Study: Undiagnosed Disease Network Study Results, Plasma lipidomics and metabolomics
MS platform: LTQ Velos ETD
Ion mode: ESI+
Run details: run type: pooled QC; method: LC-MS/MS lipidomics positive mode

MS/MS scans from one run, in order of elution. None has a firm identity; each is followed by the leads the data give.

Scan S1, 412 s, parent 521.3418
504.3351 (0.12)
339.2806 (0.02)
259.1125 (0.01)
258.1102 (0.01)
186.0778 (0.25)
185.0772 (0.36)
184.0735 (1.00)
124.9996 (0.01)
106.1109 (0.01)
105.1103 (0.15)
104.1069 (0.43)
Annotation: Probably LPC 18:2, C26H50NO7P, as [M+H]+. The selected precursor is its M+1 isotope peak. Estimated probability 0.70.

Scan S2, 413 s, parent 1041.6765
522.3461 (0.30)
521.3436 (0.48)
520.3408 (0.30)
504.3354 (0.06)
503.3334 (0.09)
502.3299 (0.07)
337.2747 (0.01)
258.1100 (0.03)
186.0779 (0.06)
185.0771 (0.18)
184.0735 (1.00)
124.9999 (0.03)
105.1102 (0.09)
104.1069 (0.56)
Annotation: Tentative composition C52H101N2O14P2+. The selected precursor is its M+2 isotope peak. Estimated probability 0.80.

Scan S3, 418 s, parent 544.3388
544.3403 (0.16) = C28H51NO7P+ (precursor)
526.3306 (0.08) = C28H49NO6P+
485.2549 (0.15)
484.2527 (0.15)
483.2479 (0.02)
258.1104 (0.03)
184.0736 (1.00) = C5H15NO4P+
146.9820 (0.02)
125.0001 (0.02)
105.1103 (0.03)
104.1070 (0.51) = C5H14NO+
Annotation: Probably LPC 20:4, C28H50NO7P, as [M+H]+. Estimated probability 0.75.

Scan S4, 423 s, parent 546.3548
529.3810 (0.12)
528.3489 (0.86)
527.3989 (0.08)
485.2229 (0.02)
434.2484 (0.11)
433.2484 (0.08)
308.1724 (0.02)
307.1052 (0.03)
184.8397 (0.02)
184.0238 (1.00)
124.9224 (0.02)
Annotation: Tentative composition C28H53NO7P+. This scan alone may not settle the call.

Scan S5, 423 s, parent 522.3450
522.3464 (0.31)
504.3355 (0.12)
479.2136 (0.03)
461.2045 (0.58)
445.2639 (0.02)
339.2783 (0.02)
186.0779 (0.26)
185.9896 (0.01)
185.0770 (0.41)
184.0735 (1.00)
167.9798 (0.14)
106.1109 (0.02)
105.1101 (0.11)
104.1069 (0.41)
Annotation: Tentative composition C26H51NO7P+. The selected precursor is its M+2 isotope peak.

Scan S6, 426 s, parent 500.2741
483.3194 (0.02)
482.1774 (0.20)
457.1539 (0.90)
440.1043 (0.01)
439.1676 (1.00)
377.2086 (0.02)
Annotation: Composition C23H44NNaO7P+; not identified further. This scan alone may not settle the call. Much of the strong signal is not assigned to this ion.

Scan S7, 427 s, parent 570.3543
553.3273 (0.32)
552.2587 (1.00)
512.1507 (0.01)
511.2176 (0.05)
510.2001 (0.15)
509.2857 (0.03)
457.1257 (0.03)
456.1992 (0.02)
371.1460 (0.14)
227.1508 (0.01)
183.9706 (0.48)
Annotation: Tentative composition C30H53NO7P+. This scan alone may not settle the call. Much of the strong signal is not assigned to this ion.

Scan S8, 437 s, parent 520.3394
520.3403 (0.24) = C26H51NO7P+ (precursor)
502.3300 (0.10) = C26H49NO6P+
461.2543 (0.03)
460.2525 (0.03)
443.2557 (0.01)
337.2741 (0.03)
315.2802 (0.02)
314.2782 (0.02)
258.1104 (0.03)
184.0735 (1.00) = C5H15NO4P+
146.9820 (0.05)
124.9999 (0.01)
104.1069 (0.47) = C5H14NO+
Annotation: C26H51NO7P+; most likely C26H50NO7P as [M+H]+. No structure assigned. Likely class: Glycerophospholipids. Estimated probability 0.96.

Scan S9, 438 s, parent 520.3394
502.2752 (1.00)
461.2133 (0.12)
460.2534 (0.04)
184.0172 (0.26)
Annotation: Composition C26H51NO7P+; not identified further. This scan alone may not settle the call. Much of the strong signal is not assigned to this ion.

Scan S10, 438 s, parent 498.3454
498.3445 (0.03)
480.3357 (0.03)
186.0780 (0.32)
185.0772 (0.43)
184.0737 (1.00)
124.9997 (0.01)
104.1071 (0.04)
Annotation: Tentative composition C24H51NO7P+. The selected precursor is its M+2 isotope peak. Estimated probability 0.84.

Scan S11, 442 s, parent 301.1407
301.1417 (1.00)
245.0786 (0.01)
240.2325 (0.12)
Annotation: Composition C16H22NaO4+; not identified further. Another ion of the same compound would help confirm this.

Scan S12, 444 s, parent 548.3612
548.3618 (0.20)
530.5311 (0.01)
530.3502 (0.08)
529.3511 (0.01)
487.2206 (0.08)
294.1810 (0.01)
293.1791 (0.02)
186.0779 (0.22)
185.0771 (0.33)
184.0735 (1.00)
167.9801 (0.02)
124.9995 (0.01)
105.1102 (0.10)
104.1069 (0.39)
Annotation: A weak lead: LPC 20:3, C28H52NO7P, [M+H]+. The selected precursor is its M+2 isotope peak. Estimated probability 0.53.

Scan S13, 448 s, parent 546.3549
546.3564 (0.22) = C28H53NO7P+ (precursor)
528.3456 (0.10) = C28H51NO6P+
487.2725 (0.01)
486.2681 (0.02)
363.2902 (0.02)
340.2934 (0.01)
258.1101 (0.03)
184.0735 (1.00) = C5H15NO4P+
146.9819 (0.04)
124.9998 (0.02)
104.1069 (0.45) = C5H14NO+
Annotation: Probably LPC 20:3, C28H52NO7P, as [M+H]+. Estimated probability 0.72.

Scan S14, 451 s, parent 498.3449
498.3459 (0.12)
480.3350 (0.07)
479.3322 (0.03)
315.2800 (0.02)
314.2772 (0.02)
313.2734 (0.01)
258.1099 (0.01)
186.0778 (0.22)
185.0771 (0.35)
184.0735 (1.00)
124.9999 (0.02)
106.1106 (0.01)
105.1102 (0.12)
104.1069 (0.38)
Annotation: Tentative composition C24H51NO7P+. The selected precursor is its M+2 isotope peak. Estimated probability 0.77.

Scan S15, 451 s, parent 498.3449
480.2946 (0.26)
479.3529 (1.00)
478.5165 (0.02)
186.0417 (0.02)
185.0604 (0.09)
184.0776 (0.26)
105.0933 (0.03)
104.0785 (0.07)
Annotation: Tentative composition C24H51NO7P+. The selected precursor is its M+2 isotope peak.

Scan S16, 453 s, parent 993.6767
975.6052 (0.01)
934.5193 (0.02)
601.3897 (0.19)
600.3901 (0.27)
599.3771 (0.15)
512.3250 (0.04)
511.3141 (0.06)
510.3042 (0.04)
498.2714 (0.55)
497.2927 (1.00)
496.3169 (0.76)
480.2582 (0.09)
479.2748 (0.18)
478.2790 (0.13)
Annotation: Tentative composition C48H101N2O14P2+. The selected precursor is its M+2 isotope peak. Estimated probability 0.84.

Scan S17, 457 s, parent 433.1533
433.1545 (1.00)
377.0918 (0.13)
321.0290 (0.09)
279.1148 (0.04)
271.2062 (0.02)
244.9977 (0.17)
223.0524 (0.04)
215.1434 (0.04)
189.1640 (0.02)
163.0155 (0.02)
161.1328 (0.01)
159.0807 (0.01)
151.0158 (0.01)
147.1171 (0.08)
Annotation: Neutral losses: C4H8 to 377.0918. Low-mass fragments fit 161.1328 C12H17+, 147.1171 C11H15+. Tentative formulas, best first: C19H31O7P2+ (score 0.42, explains 95%); C24H27NaO4P+ (score 0.11, explains 100%).

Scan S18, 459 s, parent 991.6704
599.3757 (0.26)
510.2894 (0.07)
496.3063 (1.00) = C30H42NO5+
478.2802 (0.18)
Annotation: Tentative composition C48H101N2O14P2+. Estimated probability 0.55.

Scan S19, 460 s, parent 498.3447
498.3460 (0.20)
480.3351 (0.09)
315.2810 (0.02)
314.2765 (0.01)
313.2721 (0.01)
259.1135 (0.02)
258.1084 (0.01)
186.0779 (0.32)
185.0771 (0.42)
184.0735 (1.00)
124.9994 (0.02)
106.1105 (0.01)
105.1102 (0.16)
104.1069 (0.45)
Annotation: Tentative composition C24H51NO7P+. The selected precursor is its M+2 isotope peak. Estimated probability 0.64.

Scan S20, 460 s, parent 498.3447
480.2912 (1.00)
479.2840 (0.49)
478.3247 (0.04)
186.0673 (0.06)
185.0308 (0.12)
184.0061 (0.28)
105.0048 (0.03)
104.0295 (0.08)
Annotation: Tentative composition C24H51NO7P+. The selected precursor is its M+2 isotope peak.

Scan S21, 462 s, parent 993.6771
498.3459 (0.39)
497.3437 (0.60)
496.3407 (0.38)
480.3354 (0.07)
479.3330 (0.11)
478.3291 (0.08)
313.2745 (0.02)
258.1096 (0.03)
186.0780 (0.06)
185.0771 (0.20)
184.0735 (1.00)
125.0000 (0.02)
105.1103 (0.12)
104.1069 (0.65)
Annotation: Tentative composition C48H101N2O14P2+. The selected precursor is its M+2 isotope peak. Estimated probability 0.81.

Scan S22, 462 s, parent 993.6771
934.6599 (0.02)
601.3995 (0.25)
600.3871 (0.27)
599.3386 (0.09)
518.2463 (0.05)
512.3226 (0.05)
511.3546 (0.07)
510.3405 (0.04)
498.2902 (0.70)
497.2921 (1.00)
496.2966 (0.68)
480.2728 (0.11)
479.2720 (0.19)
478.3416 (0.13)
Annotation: Tentative composition C48H101N2O14P2+. The selected precursor is its M+2 isotope peak. Estimated probability 0.51.

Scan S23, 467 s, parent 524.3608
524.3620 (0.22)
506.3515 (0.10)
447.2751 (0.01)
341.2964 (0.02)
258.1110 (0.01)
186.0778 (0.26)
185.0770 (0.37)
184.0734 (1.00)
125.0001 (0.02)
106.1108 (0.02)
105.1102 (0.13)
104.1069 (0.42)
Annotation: Composition C26H53NO7P+; not identified further. Likely class: Glycerophospholipids. The selected precursor is its M+2 isotope peak. Estimated probability 0.92.

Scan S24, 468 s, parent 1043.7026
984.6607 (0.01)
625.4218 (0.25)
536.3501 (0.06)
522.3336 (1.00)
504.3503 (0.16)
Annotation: Tentative composition C52H105N2O14P2+. This scan alone may not settle the call. Much of the strong signal is not assigned to this ion.

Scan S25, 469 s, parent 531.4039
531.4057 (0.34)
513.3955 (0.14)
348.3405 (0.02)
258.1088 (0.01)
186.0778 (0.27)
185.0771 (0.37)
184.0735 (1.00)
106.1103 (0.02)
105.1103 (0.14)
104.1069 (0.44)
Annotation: Neutral losses: H2O to 513.3955. Low-mass fragments fit 104.1069 C5H14NO+. Commonly read as 104.1069 (choline), though other structures fit.

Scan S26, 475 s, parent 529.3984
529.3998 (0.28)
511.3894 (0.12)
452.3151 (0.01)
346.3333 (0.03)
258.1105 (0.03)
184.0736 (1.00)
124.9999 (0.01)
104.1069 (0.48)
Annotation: Neutral losses: H2O to 511.3894. Tentative formulas, best first: C32H53N2O4+ (score 0.75, explains 89%); C25H58N2O7P+ (score 0.23, explains 100%). Top candidate: [M+H]+ of C32H52N2O4. Under C32H53N2O4+: main product ions: 511.3894 C32H51N2O3+, 104.1069 C5H14NO+.

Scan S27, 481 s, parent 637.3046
637.3067 (0.14) = C33H51O8P2+ (precursor)
581.2435 (1.00) = C29H43O8P2+
525.1809 (0.36) = C25H35O8P2+
469.1180 (0.04)
393.0868 (0.15) = C15H23O8P2+
337.0244 (0.06) = C11H15O8P2+
295.1096 (0.01)
147.1172 (0.01)
Annotation: Tentative composition C33H51O8P2+. Another ion of the same compound would help confirm this. Estimated probability 0.68.

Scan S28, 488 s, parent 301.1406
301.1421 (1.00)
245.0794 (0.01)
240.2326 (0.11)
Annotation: Composition C16H22NaO4+; not identified further. Another ion of the same compound would help confirm this.

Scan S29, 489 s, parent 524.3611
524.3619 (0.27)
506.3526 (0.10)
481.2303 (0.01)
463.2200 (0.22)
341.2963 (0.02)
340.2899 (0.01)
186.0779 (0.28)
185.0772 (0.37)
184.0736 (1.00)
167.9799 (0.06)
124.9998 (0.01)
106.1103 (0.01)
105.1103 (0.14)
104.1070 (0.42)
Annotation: Composition C26H53NO7P+; not identified further. Likely class: Glycerophospholipids. The selected precursor is its M+2 isotope peak. Estimated probability 0.98.
